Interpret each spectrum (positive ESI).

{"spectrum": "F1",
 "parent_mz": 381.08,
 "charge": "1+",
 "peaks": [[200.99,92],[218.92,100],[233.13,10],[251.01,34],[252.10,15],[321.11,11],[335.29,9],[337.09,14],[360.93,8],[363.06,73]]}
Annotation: Best ion formula, uncertain: C15H18NaO10+. The call may need more than this one scan. Elutes at 18.4 min. Collision energy 35.

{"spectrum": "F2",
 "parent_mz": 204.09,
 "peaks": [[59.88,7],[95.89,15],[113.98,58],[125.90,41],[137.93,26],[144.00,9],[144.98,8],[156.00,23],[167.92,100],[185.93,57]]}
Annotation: Best ion formula, uncertain: C8H14NO5+. The call may need more than this one scan. Elutes at 19.0 min. Collision energy 35.

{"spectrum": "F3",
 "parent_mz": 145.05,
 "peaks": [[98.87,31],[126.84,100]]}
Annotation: Best ion formula, uncertain: C6H9O4+. The call may need more than this one scan. Elutes at 18.9 min. Collision energy 35.

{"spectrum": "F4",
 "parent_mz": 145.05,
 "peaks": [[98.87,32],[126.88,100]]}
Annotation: Best ion formula, uncertain: C6H9O4+. The call may need more than this one scan. Elutes at 19.2 min. Collision energy 35.

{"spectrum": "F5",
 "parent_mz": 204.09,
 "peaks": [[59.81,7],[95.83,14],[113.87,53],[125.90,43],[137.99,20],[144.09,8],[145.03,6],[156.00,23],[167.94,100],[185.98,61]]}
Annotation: Best ion formula, uncertain: C8H14NO5+. The call may need more than this one scan. Elutes at 20.1 min. Collision energy 35.

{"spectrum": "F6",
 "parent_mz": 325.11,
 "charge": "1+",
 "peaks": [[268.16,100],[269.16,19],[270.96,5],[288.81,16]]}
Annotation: Best ion formula, uncertain: C12H21O10+. The call may need more than this one scan. Elutes at 16.0 min. Collision energy 35.

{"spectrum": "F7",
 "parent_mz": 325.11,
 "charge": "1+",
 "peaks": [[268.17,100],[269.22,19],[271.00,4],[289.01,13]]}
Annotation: Best ion formula, uncertain: C12H21O10+. The call may need more than this one scan. Elutes at 19.8 min. Collision energy 35.

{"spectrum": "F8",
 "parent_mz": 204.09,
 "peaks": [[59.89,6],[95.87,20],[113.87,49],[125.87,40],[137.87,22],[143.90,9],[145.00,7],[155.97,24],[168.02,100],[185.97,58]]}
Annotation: Best ion formula, uncertain: C8H14NO5+. The call may need more than this one scan. Elutes at 19.6 min. Collision energy 35.

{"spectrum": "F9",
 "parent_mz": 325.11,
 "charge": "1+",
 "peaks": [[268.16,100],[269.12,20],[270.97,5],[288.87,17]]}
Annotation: Best ion formula, uncertain: C12H21O10+. The call may need more than this one scan. Elutes at 19.7 min. Collision energy 35.

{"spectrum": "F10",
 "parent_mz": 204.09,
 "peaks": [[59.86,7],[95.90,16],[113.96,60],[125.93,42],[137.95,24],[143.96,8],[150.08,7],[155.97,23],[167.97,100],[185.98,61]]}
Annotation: Best ion formula, uncertain: C8H14NO5+. The call may need more than this one scan. Elutes at 19.0 min. Collision energy 35.

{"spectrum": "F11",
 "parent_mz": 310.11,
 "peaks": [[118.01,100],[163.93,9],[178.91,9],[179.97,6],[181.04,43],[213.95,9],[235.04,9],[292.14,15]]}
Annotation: Best ion formula, uncertain: C11H20NO9+. The call may need more than this one scan. Elutes at 16.5 min. Collision energy 35.

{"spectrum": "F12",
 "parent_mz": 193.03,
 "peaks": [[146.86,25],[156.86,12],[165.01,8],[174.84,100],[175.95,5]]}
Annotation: Best ion formula, uncertain: C6H9O7+. The call may need more than this one scan. Elutes at 19.6 min. Collision energy 35.

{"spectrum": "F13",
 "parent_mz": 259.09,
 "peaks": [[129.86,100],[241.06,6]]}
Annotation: Best ion formula, uncertain: C10H15N2O6+. The call may need more than this one scan. Elutes at 18.4 min. Collision energy 35.

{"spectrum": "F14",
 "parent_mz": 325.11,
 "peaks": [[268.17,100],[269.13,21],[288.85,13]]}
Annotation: Best ion formula, uncertain: C12H21O10+. The call may need more than this one scan. Elutes at 19.2 min. Collision energy 35.

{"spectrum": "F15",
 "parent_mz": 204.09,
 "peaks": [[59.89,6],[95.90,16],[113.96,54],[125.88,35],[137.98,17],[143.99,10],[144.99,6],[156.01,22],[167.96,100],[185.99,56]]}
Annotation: Best ion formula, uncertain: C8H14NO5+. The call may need more than this one scan. Elutes at 19.5 min. Collision energy 35.

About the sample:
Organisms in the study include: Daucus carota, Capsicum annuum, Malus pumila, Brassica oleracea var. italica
Acquired on: LTQ-FT (Thermo Fisher Scientific)
This injection: organism: Fragaria x ananassa; isolate: KDRI2022_SE62_KP015; tissue: fruit
Study: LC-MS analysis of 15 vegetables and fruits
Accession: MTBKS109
